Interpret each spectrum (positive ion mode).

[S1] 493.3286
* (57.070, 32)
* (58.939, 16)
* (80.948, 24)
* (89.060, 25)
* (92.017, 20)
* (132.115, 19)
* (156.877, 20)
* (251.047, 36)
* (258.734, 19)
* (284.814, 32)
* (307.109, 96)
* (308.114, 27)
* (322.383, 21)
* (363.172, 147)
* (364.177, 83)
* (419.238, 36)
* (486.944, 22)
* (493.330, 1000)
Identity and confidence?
Small ions: 89.060 C4H9O2+, 57.070 C4H9+. Often a marker: 89.060 (polyethylene glycol unit); isomers are possible. RT = 5.7 min

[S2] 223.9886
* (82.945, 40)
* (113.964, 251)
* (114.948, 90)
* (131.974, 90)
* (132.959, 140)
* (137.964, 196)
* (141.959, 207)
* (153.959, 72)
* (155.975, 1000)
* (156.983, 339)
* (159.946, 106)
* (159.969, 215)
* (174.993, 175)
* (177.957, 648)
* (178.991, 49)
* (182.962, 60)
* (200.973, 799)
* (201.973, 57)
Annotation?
Reads as inorganic or metal-containing ion. RT = 5.7 min

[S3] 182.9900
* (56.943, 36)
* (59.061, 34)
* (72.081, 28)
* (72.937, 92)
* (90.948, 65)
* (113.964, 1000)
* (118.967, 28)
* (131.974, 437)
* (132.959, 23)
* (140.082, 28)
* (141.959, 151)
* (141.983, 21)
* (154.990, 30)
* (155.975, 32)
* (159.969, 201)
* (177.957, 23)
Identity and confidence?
Reads as inorganic or metal-containing ion. RT = 5.7 min

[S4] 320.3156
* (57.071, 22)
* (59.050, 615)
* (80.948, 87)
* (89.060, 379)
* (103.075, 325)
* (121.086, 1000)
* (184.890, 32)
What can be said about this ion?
Likely 1-[2-(2-methoxyethoxy)ethoxy]tridecane, CCCCCCCCCCCCCOCCOCCOC or a close isomer (C18H38O3, [M+NH4]+). RT = 5.7 min.
Chance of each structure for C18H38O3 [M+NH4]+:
  0.72 1-[2-(2-methoxyethoxy)ethoxy]tridecane, CCCCCCCCCCCCCOCCOCCOC
  0.28 none of these
Assigned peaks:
  59.050 = C3H7O+
  103.075 = C5H11O2+
  121.086 = C5H13O3+

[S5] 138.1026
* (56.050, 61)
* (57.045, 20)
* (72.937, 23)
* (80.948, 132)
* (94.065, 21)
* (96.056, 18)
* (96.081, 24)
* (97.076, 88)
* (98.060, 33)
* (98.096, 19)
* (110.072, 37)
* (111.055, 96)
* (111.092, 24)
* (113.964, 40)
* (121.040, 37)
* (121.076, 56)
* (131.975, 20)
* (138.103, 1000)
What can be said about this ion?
Ion formula probably C7H12N3+. RT = 5.7 min

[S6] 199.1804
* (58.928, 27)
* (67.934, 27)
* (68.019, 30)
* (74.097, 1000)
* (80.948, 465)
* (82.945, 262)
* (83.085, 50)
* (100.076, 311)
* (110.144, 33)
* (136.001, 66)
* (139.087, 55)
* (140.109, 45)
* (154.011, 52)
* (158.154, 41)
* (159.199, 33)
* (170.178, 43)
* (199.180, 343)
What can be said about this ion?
Ion C11H23N2O+, likely [M+H]+ of C11H22N2O; structure open. RT = 5.8 min.
Chance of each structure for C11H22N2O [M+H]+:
  0.34 3-cyclohexyl-1,1-diethylurea, CCN(CC)C(=O)NC1CCCCC1
  0.66 none of these
Assigned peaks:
  74.097 = C4H12N+
  83.085 = C6H11+
  100.076 = C5H10NO+
  158.154 = C9H20NO+
  199.180 = C11H23N2O+ (precursor)

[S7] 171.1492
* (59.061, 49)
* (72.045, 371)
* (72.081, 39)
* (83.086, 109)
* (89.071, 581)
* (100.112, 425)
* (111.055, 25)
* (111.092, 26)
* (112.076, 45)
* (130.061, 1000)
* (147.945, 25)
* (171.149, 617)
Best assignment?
Ion C9H19N2O+, likely [M+H]+ of C9H18N2O; structure open. RT = 5.8 min.
Assigned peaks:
  59.061 = C2H7N2+
  72.045 = C3H6NO+
  83.086 = C6H11+
  89.071 = C3H9N2O+
  100.112 = C6H14N+
  112.076 = C6H10NO+
  171.149 = C9H19N2O+ (precursor)

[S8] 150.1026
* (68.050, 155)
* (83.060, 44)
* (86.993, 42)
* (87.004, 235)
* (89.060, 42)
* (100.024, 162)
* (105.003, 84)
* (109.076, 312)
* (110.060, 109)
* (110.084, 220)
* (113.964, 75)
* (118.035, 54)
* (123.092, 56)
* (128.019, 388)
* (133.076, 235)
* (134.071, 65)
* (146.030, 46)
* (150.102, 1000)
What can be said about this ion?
The ion is C8H12N3+. A better scan would help confirm this. RT = 5.8 min

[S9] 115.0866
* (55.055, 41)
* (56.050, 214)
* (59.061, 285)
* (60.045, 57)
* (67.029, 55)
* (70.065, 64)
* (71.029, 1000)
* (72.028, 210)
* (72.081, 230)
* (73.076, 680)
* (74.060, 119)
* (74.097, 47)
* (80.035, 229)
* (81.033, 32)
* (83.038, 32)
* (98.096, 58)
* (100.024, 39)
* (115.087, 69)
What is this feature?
Ion C5H11N2O+, likely [M+H]+ of C5H10N2O; structure open. RT = 5.8 min.
Chance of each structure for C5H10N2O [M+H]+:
  0.06 N-(1-aminopropylidene)acetamide, CCC(N)=NC(C)=O
  0.05 N-ethanimidoyl-N-methylacetamide, CC(=N)N(C)C(C)=O
  0.89 none of these
Assigned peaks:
  55.055 = C4H7+
  56.050 = C3H6N+
  59.061 = C2H7N2+
  60.045 = C2H6NO+
  67.029 = C3H3N2+
  70.065 = C4H8N+
  72.081 = C4H10N+
  73.076 = C3H9N2+
  74.060 = C3H8NO+
  115.087 = C5H11N2O+ (precursor)

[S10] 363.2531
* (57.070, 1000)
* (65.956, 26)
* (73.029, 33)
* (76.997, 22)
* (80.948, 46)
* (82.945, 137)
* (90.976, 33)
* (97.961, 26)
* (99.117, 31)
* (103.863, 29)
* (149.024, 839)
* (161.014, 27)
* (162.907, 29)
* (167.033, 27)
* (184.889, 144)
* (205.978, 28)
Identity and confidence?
Ion formula probably C22H35O4+. RT = 5.8 min.
Chance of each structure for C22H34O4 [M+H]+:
  0.24 Diisoheptyl phthalate, CC(C)CCCCOC(=O)c1ccccc1C(=O)OCCCCC(C)C
  0.07 Diheptyl phthalate, CCCCCCCOC(=O)c1ccccc1C(=O)OCCCCCCC
  0.69 none of these
Assigned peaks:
  57.070 = C4H9+
  149.024 = C8H5O3+

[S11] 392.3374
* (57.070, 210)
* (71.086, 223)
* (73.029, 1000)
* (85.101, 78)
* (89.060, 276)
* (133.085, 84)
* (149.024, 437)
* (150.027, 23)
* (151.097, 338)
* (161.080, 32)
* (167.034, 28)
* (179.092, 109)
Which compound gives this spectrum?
Ion C21H46NO5+, likely [M+NH4]+ of C21H42O5; structure open. RT = 5.8 min.
Chance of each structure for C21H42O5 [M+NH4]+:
  0.19 CCCCCCCCCCCCCCOCCOCCOCCOC=O (in silico)
  0.81 none of these
Assigned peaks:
  57.070 = C4H9+
  71.086 = C5H11+
  73.029 = C3H5O2+
  85.101 = C6H13+
  151.097 = C6H15O4+
  179.092 = C7H15O5+

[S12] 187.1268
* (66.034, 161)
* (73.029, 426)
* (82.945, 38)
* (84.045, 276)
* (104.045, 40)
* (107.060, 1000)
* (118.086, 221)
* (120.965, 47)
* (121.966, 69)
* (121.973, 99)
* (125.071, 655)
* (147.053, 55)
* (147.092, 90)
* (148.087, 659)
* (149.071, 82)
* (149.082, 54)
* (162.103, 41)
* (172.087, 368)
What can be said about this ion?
No confident match or formula. RT = 5.8 min

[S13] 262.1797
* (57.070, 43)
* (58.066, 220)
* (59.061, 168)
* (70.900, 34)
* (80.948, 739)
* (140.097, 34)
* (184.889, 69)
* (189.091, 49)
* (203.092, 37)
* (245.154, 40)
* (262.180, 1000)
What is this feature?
Ion formula probably C16H24NO2+. A better scan would help confirm this. RT = 5.8 min

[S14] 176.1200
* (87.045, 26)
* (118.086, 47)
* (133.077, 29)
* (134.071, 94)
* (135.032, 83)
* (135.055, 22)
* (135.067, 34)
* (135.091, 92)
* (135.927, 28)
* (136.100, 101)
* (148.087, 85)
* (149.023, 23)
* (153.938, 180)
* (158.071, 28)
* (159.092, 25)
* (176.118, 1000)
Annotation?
Small ions: 159.092 C10H11N2+, 148.087 C8H10N3+, 134.071 C7H8N3+, 133.077 C8H9N2+. RT = 5.8 min

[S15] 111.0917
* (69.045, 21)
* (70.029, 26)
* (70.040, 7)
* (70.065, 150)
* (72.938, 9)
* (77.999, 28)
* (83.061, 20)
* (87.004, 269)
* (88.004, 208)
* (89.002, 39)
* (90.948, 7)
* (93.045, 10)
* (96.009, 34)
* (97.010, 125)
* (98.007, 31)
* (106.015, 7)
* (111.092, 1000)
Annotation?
The ion is C6H11N2+. A better scan would help confirm this. RT = 5.9 min

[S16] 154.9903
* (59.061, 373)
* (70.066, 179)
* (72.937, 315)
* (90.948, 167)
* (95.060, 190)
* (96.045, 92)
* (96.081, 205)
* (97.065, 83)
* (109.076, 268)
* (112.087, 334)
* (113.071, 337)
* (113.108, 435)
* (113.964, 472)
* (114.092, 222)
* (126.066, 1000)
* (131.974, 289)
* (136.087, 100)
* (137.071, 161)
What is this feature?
Probably not a sample metabolite as such: iron adduct ion, FeC4H7N2O+. RT = 5.9 min

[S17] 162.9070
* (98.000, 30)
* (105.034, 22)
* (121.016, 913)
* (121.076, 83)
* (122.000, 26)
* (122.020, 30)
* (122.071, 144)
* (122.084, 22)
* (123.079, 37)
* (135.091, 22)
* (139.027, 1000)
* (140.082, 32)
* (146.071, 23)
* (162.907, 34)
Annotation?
No annotation. RT = 5.9 min

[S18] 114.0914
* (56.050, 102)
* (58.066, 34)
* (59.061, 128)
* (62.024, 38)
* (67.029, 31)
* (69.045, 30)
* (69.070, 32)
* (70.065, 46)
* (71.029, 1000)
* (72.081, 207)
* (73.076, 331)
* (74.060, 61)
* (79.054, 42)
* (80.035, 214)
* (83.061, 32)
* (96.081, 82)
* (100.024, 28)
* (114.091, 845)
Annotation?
Ion formula probably C6H12NO+. Some main peaks are unassigned, so the spectrum may be mixed. RT = 5.9 min

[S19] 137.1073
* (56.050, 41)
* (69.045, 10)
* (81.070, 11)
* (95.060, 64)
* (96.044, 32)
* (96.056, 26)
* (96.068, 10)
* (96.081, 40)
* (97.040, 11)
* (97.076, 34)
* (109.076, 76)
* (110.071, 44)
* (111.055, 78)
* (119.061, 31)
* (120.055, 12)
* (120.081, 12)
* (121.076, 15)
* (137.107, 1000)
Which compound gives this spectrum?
The ion is C8H13N2+. RT = 5.9 min.
Assigned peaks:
  56.050 = C3H6N+
  69.045 = C3H5N2+
  81.070 = C6H9+
  95.060 = C5H7N2+
  96.081 = C6H10N+
  97.076 = C5H9N2+
  109.076 = C6H9N2+
  120.081 = C8H10N+
  121.076 = C7H9N2+
  137.107 = C8H13N2+ (precursor)

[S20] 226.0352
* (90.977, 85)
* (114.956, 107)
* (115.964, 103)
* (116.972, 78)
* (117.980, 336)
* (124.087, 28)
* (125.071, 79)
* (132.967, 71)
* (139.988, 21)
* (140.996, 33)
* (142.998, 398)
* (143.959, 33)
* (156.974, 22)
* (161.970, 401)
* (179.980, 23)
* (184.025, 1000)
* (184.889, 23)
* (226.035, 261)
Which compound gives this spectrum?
Reads as inorganic or metal-containing ion. A better scan would help confirm this. RT = 5.9 min

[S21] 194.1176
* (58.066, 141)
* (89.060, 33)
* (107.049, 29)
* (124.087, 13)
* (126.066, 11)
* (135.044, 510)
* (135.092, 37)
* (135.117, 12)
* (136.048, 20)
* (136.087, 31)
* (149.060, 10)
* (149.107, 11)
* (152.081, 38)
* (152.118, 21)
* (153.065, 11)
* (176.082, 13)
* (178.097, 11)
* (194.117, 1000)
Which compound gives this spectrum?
Ion C11H16NO2+, likely [M+H]+ of C11H15NO2; structure open. A better scan would help confirm this. RT = 5.9 min.
Assigned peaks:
  58.066 = C3H8N+
  107.049 = C7H7O+
  135.044 = C8H7O2+
  194.117 = C11H16NO2+ (precursor)

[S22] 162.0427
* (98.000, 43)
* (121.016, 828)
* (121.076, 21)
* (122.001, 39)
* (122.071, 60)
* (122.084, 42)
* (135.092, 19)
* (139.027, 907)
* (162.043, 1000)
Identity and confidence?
Probably not a sample metabolite as such: calcium adduct ion, CaC2H10N4O2+. RT = 6.0 min

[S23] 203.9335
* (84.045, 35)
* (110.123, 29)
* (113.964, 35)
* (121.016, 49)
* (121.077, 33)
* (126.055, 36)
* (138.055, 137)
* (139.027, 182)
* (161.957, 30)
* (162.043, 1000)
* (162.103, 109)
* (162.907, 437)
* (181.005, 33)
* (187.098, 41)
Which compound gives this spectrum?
Unassigned. RT = 6.0 min

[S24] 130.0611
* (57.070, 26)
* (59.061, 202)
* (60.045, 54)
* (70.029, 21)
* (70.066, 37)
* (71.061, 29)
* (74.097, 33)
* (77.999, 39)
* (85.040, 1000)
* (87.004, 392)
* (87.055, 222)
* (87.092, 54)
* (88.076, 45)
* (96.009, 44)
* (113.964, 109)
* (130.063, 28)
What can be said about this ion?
Ion C4H8N3O2+, likely [M+H]+ of C4H7N3O2; structure open. RT = 6.0 min.
Assigned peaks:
  59.061 = C2H7N2+
  60.045 = C2H6NO+
  85.040 = C3H5N2O+
  87.055 = C3H7N2O+
  130.063 = C4H8N3O2+ (precursor)

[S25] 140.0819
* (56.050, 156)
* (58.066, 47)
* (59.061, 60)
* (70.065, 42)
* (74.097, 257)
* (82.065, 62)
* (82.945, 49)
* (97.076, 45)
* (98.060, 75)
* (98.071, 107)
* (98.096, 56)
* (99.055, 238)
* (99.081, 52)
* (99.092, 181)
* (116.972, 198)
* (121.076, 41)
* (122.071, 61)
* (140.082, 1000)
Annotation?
The ion is C6H10N3O+. RT = 6.0 min.
Assigned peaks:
  56.050 = C3H6N+
  58.066 = C3H8N+
  59.061 = C2H7N2+
  70.065 = C4H8N+
  82.065 = C5H8N+
  97.076 = C5H9N2+
  98.060 = C5H8NO+
  98.071 = C4H8N3+
  99.055 = C4H7N2O+
  122.071 = C6H8N3+
  140.082 = C6H10N3O+ (precursor)

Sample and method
Source given for the study: environmental samples
Acquired on: Q Exactive
Preparation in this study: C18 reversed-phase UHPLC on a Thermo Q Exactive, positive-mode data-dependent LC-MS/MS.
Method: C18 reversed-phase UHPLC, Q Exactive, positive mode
Data set: EMP 500 Metabolomics
